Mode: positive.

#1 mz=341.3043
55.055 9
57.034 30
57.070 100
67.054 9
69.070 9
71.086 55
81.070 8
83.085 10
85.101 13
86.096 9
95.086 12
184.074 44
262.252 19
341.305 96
Small ions: 95.086 C7H11+, 86.096 C5H12N+, 85.101 C6H13+, 83.085 C6H11+, 81.070 C6H9+, 71.086 C5H11+, 69.070 C5H9+, 67.054 C5H7+, 57.070 C4H9+, 57.034 C3H5O+, 55.055 C4H7+. Retention 759 s.

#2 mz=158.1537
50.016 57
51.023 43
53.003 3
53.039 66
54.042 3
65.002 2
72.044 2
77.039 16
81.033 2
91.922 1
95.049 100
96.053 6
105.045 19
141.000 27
No annotation. Retention 750 s.

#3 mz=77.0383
50.015 48 C4H2+•
51.023 100 C4H3+ (C2H2 lost)
53.002 4
53.039 12
55.935 3
70.893 2
77.039 14 C6H5+ (precursor)
Tentative composition C6H5+. Retention 758 s.
Chance of each structure for C6H6O [M+H-H2O]+: 39% Phenol, Oc1ccccc1 | 61% not listed

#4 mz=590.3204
60.081 13 C3H10N+
71.073 16
86.097 28 C5H12N+
104.107 100 C5H14NO+
146.982 8 C2H5NaO4P+
196.848 3
202.038 4
247.083 4
531.248 21 C27H41NaO7P+ (C3H9N lost)
534.352 4
590.320 25 C30H50NNaO7P+ (precursor)
A weak lead: LPC 22:6, C30H50NO7P, [M+Na]+. Retention 757 s.

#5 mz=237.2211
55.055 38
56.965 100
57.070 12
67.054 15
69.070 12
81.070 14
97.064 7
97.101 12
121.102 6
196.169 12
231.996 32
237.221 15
Composition C16H29O+; not identified further. This ion alone may not settle the call. Some main peaks are unassigned, so the spectrum may be mixed. Retention 742 s.

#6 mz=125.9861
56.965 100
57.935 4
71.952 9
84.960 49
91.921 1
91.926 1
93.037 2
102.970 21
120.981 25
Reads as inorganic or metal-containing ion. Retention 753 s.

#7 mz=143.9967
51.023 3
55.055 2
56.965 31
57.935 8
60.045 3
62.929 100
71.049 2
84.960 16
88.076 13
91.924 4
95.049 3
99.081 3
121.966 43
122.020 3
Reads as inorganic or metal-containing ion. Retention 743 s.

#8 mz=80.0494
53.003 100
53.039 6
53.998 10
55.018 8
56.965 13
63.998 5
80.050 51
Small ions: 53.039 C4H5+. Retention 747 s.

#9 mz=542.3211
55.055 27 C4H7+
57.034 4
67.054 34 C5H7+
71.073 21
79.054 6 C6H7+
81.070 15 C6H9+
86.096 46 C5H12N+
102.994 4
104.107 7 C5H14NO+
146.982 100 C2H5NaO4P+
180.827 3
189.891 4
337.273 17 C21H37O3+
542.321 56 C26H50NNaO7P+ (precursor)
Probably LPC 18:2, C26H50NO7P, as [M+Na]+. Retention 763 s.

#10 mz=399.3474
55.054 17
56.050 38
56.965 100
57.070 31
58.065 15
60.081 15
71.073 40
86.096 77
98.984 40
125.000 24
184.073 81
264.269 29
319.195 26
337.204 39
Small ions: 86.096 C5H12N+, 60.081 C3H10N+, 58.065 C3H8N+, 57.070 C4H9+, 56.050 C3H6N+, 55.054 C4H7+. Retention 761 s.

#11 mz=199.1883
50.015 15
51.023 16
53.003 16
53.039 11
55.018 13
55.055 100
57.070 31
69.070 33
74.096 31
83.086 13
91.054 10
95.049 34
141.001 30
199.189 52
Likely formula C12H23NO ([M+H]+, ion C12H24NO+). The selected precursor is its M+1 isotope peak. Retention 749 s.

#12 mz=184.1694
53.003 9 C3HO+
55.018 4 C3H3O+
55.055 26 C4H7+
55.935 6
56.965 12
57.070 11 C4H9+
57.935 15
60.081 7 C3H10N+
69.070 19 C5H9+
84.960 4
86.096 9 C5H12N+ (C6H10O lost)
98.984 9
137.971 4
184.170 100 C11H22NO+ (precursor)
Likely formula C11H21NO ([M+H]+, ion C11H22NO+). Retention 757 s.

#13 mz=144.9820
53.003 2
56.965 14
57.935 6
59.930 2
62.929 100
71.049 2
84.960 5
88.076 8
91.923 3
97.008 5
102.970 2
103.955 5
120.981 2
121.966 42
Reads as inorganic or metal-containing ion. Retention 743 s.

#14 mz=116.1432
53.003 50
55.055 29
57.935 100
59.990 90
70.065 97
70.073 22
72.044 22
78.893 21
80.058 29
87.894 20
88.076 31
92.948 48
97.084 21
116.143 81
Tentative composition C7H18N+. A better scan would help confirm this. Retention 745 s.

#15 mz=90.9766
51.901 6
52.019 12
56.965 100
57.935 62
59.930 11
Reads as inorganic or metal-containing ion. Retention 750 s.

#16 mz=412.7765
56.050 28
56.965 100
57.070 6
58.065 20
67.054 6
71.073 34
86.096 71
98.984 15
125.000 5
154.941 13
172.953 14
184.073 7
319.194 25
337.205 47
Small ions: 86.096 C5H12N+, 67.054 C5H7+, 58.065 C3H8N+, 57.070 C4H9+, 56.050 C3H6N+. Retention 755 s.

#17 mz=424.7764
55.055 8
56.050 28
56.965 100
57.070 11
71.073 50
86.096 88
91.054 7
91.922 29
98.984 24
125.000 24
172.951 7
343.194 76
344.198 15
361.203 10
Small ions: 91.054 C7H7+, 86.096 C5H12N+, 57.070 C4H9+, 56.050 C3H6N+, 55.055 C4H7+. Possible markers: 86.096 (leucine or isoleucine immonium). Retention 747 s.

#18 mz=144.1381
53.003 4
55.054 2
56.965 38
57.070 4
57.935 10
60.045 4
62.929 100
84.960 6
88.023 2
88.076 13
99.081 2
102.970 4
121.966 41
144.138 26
Likely formula C8H17NO ([M+H]+, ion C8H18NO+). Some main peaks are unassigned, so the spectrum may be mixed. Retention 759 s.

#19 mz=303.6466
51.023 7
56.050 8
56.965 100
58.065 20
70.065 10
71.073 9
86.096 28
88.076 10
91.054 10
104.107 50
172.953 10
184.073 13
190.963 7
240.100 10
Small ions: 91.054 C7H7+, 88.076 C4H10NO+, 86.096 C5H12N+, 70.065 C4H8N+, 58.065 C3H8N+, 56.050 C3H6N+, 51.023 C4H3+. Retention 756 s.

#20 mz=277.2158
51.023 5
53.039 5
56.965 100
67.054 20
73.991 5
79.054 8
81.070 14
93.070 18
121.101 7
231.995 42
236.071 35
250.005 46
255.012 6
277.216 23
Composition C18H29O2+; not identified further. This ion alone may not settle the call. Some main peaks are unassigned, so the spectrum may be mixed. Retention 745 s.

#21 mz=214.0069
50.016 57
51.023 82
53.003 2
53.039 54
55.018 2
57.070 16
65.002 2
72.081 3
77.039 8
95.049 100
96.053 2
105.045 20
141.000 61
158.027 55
No annotation. Retention 749 s.

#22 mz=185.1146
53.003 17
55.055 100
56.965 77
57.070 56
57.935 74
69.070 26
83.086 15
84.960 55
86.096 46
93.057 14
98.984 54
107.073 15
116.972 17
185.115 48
Tentative composition C13H14N+. The selected precursor is its M+1 isotope peak. Retention 740 s.

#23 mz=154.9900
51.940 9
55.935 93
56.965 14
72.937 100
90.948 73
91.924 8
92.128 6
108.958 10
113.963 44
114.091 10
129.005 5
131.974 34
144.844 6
Reads as inorganic or metal-containing ion. Retention 755 s.

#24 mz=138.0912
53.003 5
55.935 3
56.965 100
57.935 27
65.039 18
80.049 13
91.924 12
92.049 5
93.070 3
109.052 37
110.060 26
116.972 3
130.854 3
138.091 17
Composition C8H12NO+; not identified further. Some main peaks are unassigned, so the spectrum may be mixed. Retention 762 s.

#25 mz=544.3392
56.050 9 C3H6N+
58.065 6 C3H8N+
60.081 28 C3H10N+
67.054 4 C5H7+
71.073 31
79.054 4
86.096 46 C5H12N+
91.054 5 C7H7+
98.984 26 H4O4P+
104.107 100 C5H14NO+
125.000 16 C2H6O4P+
184.073 91 C5H15NO4P+
185.077 4
544.340 34 C28H51NO7P+ (precursor)
A weak lead: LPC 20:4, C28H50NO7P, [M+H]+. Retention 763 s.

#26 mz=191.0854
50.015 7 C4H2+•
60.079 4
62.015 6
63.023 24 C5H3+
86.015 6
108.904 7
127.909 4
165.070 20 C13H9+ (C2H2 lost)
189.070 42
191.085 100 C15H11+ (precursor)
Tentative composition C15H11+. Retention 748 s.

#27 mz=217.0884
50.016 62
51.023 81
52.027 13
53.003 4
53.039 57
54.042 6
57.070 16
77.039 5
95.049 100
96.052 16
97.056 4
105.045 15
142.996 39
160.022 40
Small ions: 95.049 C6H7O+, 57.070 C4H9+, 53.039 C4H5+, 51.023 C4H3+. Tentative formulas, best first: C10H17O3S+ (score 0.16, explains 58%). Retention 763 s.

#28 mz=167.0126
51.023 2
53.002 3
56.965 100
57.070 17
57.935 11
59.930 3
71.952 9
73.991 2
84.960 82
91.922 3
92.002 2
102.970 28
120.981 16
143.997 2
Reads as inorganic or metal-containing ion. Retention 759 s.

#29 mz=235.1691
53.002 4 C3HO+
56.965 4
57.070 100 C4H9+
58.073 3
95.050 3
138.003 3
235.169 87 C15H23O2+ (precursor)
Likely 3,5-Ditert-butyl-4-hydroxybenzaldehyde, CC(C)(C)c1cc(C=O)cc(C(C)(C)C)c1O (C15H22O2, [M+H]+). Retention 751 s.
Chance of each structure for C15H22O2 [M+H]+: 82% 3,5-Ditert-butyl-4-hydroxybenzaldehyde, CC(C)(C)c1cc(C=O)cc(C(C)(C)C)c1O | 6% 3,5-Di-tert-butylsalicylaldehyde, CC(C)(C)c1cc(C=O)c(O)c(C(C)(C)C)c1 | 12% not listed

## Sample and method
Species: Homo sapiens
MS platform: Q Exactive
Study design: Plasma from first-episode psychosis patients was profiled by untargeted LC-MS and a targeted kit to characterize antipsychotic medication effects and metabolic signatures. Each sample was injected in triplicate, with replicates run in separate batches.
Material: plasma
Clinical group: first episode psychosis
Dataset: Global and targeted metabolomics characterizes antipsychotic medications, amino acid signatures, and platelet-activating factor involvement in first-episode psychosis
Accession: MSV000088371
